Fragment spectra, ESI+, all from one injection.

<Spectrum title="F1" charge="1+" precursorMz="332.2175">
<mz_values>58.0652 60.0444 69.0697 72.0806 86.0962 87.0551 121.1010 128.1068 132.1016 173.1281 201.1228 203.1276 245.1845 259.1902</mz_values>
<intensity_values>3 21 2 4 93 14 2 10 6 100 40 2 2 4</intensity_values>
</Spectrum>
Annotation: Tentatively Ser-Ile-Leu, CCC(C)C(NC(=O)C(N)CO)C(=O)NC(CC(C)C)C(=O)O or a related isomer (C15H29N3O5, [M+H]+). Retention 4.1 min.
Peak formulas, by exact mass: 201.1228: C9H17N2O3+; 173.1281: C8H17N2O2+; 132.1016: C6H14NO2+; 128.1068: C7H14NO+; 87.0551: C3H7N2O+; 86.0962: C5H12N+; 72.0806: C4H10N+; 60.0444: C2H6NO+
Structure candidates for C15H29N3O5 [M+H]+, most likely first: Ser-Ile-Ile, CCC(C)C(NC(=O)C(NC(=O)C(N)CO)C(C)CC)C(=O)O: 16%; Ser-Ile-Leu, CCC(C)C(NC(=O)C(N)CO)C(=O)NC(CC(C)C)C(=O)O: 10%; Ser-Leu-Leu, CC(C)CC(NC(=O)C(CC(C)C)NC(=O)C(N)CO)C(=O)O: 4%; Ser-Leu-Ile, CCC(C)C(NC(=O)C(CC(C)C)NC(=O)C(N)CO)C(=O)O: 4%; something else: 66%

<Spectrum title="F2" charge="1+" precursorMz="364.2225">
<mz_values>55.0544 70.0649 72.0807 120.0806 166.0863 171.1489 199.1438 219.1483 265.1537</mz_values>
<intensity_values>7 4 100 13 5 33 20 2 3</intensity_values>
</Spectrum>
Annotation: [M+H]+ of C19H29N3O4; probably Val-Val-Phe, CC(C)C(N)C(=O)NC(C(=O)NC(Cc1ccccc1)C(=O)O)C(C)C or a near isomer. Retention 4.1 min.
Peak formulas, by exact mass: 199.1438: C10H19N2O2+; 171.1489: C9H19N2O+; 166.0863: C9H12NO2+; 120.0806: C8H10N+; 72.0807: C4H10N+; 70.0649: C4H8N+; 55.0544: C4H7+
Structure candidates for C19H29N3O4 [M+H]+, most likely first: Val-Val-Phe, CC(C)C(N)C(=O)NC(C(=O)NC(Cc1ccccc1)C(=O)O)C(C)C: 76%; something else: 24%

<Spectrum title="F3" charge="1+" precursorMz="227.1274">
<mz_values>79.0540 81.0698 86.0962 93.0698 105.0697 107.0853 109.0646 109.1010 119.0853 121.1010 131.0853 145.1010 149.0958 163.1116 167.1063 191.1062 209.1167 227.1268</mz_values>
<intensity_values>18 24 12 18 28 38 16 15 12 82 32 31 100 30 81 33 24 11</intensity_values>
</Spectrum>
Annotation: Losses from the precursor: 2 H2O to 191.1062, C2H4O2 to 167.1063, CH2O2 + H2O to 163.1116, C6H10O4 to 81.0698. Small ions: 163.1116 C11H15O+, 149.0958 C10H13O+, 121.1010 C9H13+, 119.0853 C9H11+, 109.1010 C8H13+, 109.0646 C7H9O+, 107.0853 C8H11+, 105.0697 C8H9+, 93.0698 C7H9+, 86.0962 C5H12N+, 81.0698 C6H9+, 79.0540 C6H7+. No confident formula. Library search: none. Retention 4.1 min.

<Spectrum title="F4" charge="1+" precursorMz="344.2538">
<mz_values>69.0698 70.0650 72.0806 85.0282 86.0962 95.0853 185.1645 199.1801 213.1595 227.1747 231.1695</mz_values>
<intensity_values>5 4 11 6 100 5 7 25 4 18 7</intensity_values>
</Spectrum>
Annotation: Tentatively Leu-Ile-Val, CCC(C)C(NC(=O)C(N)CC(C)C)C(=O)NC(C(=O)O)C(C)C or a related isomer (C17H33N3O4, [M+H]+). Retention 4.1 min.
Peak formulas, by exact mass: 231.1695: C11H23N2O3+; 227.1747: C12H23N2O2+; 213.1595: C11H21N2O2+; 199.1801: C11H23N2O+; 185.1645: C10H21N2O+; 95.0853: C7H11+; 86.0962: C5H12N+; 85.0282: C4H5O2+; 72.0806: C4H10N+; 70.0650: C4H8N+; 69.0698: C5H9+
Structure candidates for C17H33N3O4 [M+H]+, most likely first: Ile-Ile-Val, CCC(C)C(N)C(=O)NC(C(=O)NC(C(=O)O)C(C)C)C(C)CC: 18%; Leu-Ile-Val, CCC(C)C(NC(=O)C(N)CC(C)C)C(=O)NC(C(=O)O)C(C)C: 7%; Ile-Leu-Val, CCC(C)C(N)C(=O)NC(CC(C)C)C(=O)NC(C(=O)O)C(C)C: 7%; Leu-Leu-Val, CC(C)CC(N)C(=O)NC(CC(C)C)C(=O)NC(C(=O)O)C(C)C: 5%; something else: 63%

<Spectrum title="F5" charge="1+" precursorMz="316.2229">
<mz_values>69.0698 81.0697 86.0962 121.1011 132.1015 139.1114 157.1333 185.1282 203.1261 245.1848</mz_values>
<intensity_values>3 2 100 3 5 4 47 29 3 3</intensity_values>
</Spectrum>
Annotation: Ion C15H30N3O4+, likely [M+H]+ of C15H29N3O4; structure open. Retention 4.1 min.
Peak formulas, by exact mass: 185.1282: C9H17N2O2+; 157.1333: C8H17N2O+; 132.1015: C6H14NO2+; 86.0962: C5H12N+

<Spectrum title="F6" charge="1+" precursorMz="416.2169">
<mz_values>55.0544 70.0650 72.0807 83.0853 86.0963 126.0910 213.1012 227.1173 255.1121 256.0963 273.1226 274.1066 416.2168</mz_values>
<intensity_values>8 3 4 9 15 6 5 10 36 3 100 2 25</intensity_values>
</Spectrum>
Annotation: Tentative composition C22H30N3O5+. Another ion of the same compound would help confirm this. Retention 4.1 min.
Peak formulas, by exact mass: 416.2168: precursor; 273.1226: C15H17N2O3+; 255.1121: C15H15N2O2+; 227.1173: C14H15N2O+; 213.1012: C13H13N2O+; 126.0910: C7H12NO+; 86.0963: C5H12N+; 83.0853: C6H11+; 72.0807: C4H10N+; 55.0544: C4H7+

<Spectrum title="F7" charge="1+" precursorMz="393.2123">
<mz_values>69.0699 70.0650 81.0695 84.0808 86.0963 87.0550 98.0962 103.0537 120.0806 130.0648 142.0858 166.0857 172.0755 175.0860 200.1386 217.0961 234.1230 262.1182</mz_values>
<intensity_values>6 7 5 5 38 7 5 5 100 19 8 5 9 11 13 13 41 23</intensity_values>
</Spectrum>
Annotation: Tentatively Asn-Phe-Leu, CC(C)CC(NC(=O)C(Cc1ccccc1)NC(=O)C(N)CC(N)=O)C(=O)O or a related isomer (C19H28N4O5, [M+H]+). Retention 4.2 min.
Peak formulas, by exact mass: 262.1182: C13H16N3O3+; 234.1230: C12H16N3O2+; 217.0961: C12H13N2O2+; 200.1386: C9H18N3O2+; 175.0860: C10H11N2O+; 172.0755: C11H10NO+; 166.0857: C9H12NO2+; 142.0858: C7H12NO2+; 130.0648: C9H8N+; 120.0806: C8H10N+; 103.0537: C8H7+; 98.0962: C6H12N+; 87.0550: C3H7N2O+; 86.0963: C5H12N+; 84.0808: C5H10N+; 81.0695: C6H9+; 70.0650: C4H8N+; 69.0699: C5H9+
Structure candidates for C19H28N4O5 [M+H]+, most likely first: Asn-Phe-Leu, CC(C)CC(NC(=O)C(Cc1ccccc1)NC(=O)C(N)CC(N)=O)C(=O)O: 32%; Asn-Phe-Ile, CCC(C)C(NC(=O)C(Cc1ccccc1)NC(=O)C(N)CC(N)=O)C(=O)O: 9%; something else: 59%

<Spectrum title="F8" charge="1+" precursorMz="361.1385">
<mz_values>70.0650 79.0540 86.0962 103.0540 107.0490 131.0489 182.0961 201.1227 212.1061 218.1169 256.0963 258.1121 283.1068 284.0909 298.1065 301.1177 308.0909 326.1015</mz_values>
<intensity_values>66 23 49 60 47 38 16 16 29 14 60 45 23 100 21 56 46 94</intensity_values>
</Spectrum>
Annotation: Tentative composition C18H21N2O6+. This scan alone may not settle the call. Retention 4.2 min.
Peak formulas, by exact mass: 326.1015: C18H16NO5+ (loss of H2O + NH3); 308.0909: C18H14NO4+ (loss of 2 H2O + NH3); 301.1177: C16H17N2O4+ (loss of C2H4O2); 298.1065: C17H16NO4+ (loss of CH5NO2); 284.0909: C16H14NO4+ (loss of C2H7NO2); 283.1068: C16H15N2O3+ (loss of C2H6O3); 258.1121: C15H16NO3+; 256.0963: C15H14NO3+; 218.1169: C13H16NO2+; 212.1061: C14H14NO+; 182.0961: C13H12N+; 131.0489: C9H7O+; 107.0490: C7H7O+; 103.0540: C8H7+; 86.0962: C5H12N+; 79.0540: C6H7+; 70.0650: C4H8N+

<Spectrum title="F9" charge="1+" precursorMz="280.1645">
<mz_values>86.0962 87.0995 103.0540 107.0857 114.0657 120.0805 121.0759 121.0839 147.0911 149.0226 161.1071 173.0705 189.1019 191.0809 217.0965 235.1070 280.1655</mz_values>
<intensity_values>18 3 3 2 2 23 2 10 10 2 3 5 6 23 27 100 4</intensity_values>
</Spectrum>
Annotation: Tentative composition C14H22N3O3+. Retention 4.2 min.
Peak formulas, by exact mass: 280.1655: precursor; 235.1070: C12H15N2O3+ (loss of C2H7N); 217.0965: C12H13N2O2+ (loss of C2H9NO); 191.0809: C10H11N2O2+ (loss of C4H11NO); 189.1019: C11H13N2O+ (loss of C3H9NO2); 147.0911: C9H11N2+; 120.0805: C8H10N+; 86.0962: C5H12N+

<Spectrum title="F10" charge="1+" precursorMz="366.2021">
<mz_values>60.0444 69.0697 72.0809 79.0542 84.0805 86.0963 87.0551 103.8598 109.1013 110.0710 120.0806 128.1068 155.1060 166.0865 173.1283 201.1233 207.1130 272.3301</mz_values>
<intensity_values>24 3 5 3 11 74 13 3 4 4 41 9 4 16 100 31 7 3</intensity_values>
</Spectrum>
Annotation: Tentatively Ser-Leu-Phe, CC(C)CC(NC(=O)C(N)CO)C(=O)NC(Cc1ccccc1)C(=O)O or a related isomer (C18H27N3O5, [M+H]+). Retention 4.2 min.
Peak formulas, by exact mass: 207.1130: C11H15N2O2+; 201.1233: C9H17N2O3+; 173.1283: C8H17N2O2+; 166.0865: C9H12NO2+; 128.1068: C7H14NO+; 120.0806: C8H10N+; 110.0710: C5H8N3+; 87.0551: C3H7N2O+; 86.0963: C5H12N+; 84.0805: C5H10N+; 72.0809: C4H10N+; 60.0444: C2H6NO+
Structure candidates for C18H27N3O5 [M+H]+, most likely first: Ser-Leu-Phe, CC(C)CC(NC(=O)C(N)CO)C(=O)NC(Cc1ccccc1)C(=O)O: 26%; Ser-Ile-Phe, CCC(C)C(NC(=O)C(N)CO)C(=O)NC(Cc1ccccc1)C(=O)O: 7%; something else: 67%

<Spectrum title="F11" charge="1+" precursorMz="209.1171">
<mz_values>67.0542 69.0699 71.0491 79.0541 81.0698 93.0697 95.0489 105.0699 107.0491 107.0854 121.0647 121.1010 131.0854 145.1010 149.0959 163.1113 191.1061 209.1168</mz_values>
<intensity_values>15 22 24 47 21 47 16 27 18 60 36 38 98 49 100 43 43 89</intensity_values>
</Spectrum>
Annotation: Tentatively 12-hydroxyjasmonic acid, O=C(O)CC1CCC(=O)C1CC=CCCO or a related isomer (C12H18O4, [M+H-H2O]+). Retention 4.2 min.
Peak formulas, by exact mass: 209.1168: precursor; 191.1061: C12H15O2+ (loss of H2O); 163.1113: C11H15O+ (loss of CH2O2); 149.0959: C10H13O+ (loss of C2H4O2); 145.1010: C11H13+ (loss of CH2O2 + H2O); 131.0854: C10H11+ (loss of C2H6O3); 121.1010: C9H13+ (loss of C3H4O3); 121.0647: C8H9O+ (loss of C4H8O2); 107.0854: C8H11+; 107.0491: C7H7O+; 105.0699: C8H9+; 95.0489: C6H7O+; 93.0697: C7H9+; 81.0698: C6H9+; 79.0541: C6H7+; 71.0491: C4H7O+; 69.0699: C5H9+; 67.0542: C5H7+
Structure candidates for C12H18O4 [M+H-H2O]+, most likely first: 12-hydroxyjasmonic acid, O=C(O)CC1CCC(=O)C1CC=CCCO: 23%; 4'-hydroxyjasmonic acid, CC(O)C=CCC1C(=O)CCC1CC(=O)O: 6%; something else: 71%

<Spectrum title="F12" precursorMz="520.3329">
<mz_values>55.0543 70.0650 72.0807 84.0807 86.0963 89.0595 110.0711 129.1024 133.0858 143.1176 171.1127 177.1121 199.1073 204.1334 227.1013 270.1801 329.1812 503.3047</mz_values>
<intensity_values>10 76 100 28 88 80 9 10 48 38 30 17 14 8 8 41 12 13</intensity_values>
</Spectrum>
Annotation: Ion formula C22H50NO12+; adduct and structure open. This scan alone may not settle the call. Retention 4.3 min.
Peak formulas, by exact mass: 503.3047: C22H47O12+ (loss of NH3); 329.1812: C13H29O9+; 177.1121: C8H17O4+; 133.0858: C6H13O3+; 89.0595: C4H9O2+; 55.0543: C4H7+

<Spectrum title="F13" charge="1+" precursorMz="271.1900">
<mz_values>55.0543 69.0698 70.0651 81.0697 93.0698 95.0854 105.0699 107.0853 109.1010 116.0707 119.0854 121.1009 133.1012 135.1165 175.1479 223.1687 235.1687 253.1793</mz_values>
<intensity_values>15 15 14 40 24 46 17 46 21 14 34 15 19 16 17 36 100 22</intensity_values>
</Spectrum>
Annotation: Losses from the precursor: H2O to 253.1793, 2 H2O to 235.1687. Small ions: 135.1165 C10H15+, 121.1009 C9H13+, 109.1010 C8H13+, 107.0853 C8H11+, 95.0854 C7H11+, 93.0698 C7H9+, 81.0697 C6H9+, 70.0651 C4H8N+, 69.0698 C5H9+, 55.0543 C4H7+. No confident formula. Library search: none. Retention 4.3 min.

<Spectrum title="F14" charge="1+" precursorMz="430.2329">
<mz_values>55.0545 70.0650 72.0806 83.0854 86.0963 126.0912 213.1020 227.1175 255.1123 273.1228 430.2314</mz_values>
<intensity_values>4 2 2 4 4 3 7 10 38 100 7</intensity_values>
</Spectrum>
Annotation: Ion C23H32N3O5+, likely [M+H]+ of C23H31N3O5; structure open. Retention 4.3 min.
Peak formulas, by exact mass: 430.2314: precursor; 273.1228: C15H17N2O3+; 255.1123: C15H15N2O2+; 227.1175: C14H15N2O+; 213.1020: C13H13N2O+; 86.0963: C5H12N+; 55.0545: C4H7+

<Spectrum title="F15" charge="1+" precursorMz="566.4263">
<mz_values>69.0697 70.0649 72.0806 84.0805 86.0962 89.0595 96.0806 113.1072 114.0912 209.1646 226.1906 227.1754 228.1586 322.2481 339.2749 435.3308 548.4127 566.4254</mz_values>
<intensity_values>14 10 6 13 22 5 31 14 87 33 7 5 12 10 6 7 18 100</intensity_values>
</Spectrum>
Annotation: Tentative composition C30H56N5O5+. Retention 4.3 min.
Peak formulas, by exact mass: 566.4254: precursor; 435.3308: C24H43N4O3+; 339.2749: C18H35N4O2+; 322.2481: C18H32N3O2+; 228.1586: C12H22NO3+; 227.1754: C12H23N2O2+; 226.1906: C12H24N3O+; 209.1646: C12H21N2O+; 114.0912: C6H12NO+; 113.1072: C6H13N2+; 96.0806: C6H10N+; 86.0962: C5H12N+; 84.0805: C5H10N+; 72.0806: C4H10N+; 70.0649: C4H8N+; 69.0697: C5H9+
Structure candidates for C30H55N5O5 [M+H]+, most likely first: O=C1CCCCCNC(=O)CCCCCNC(=O)CCCCCNC(=O)CCCCCNC(=O)CCCCCN1: 48%; something else: 52%

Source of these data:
Species: Mus musculus
Mass spectrometer: Q Exactive
Run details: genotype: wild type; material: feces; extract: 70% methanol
Study: BAAT knockout mouse metabolome
Repository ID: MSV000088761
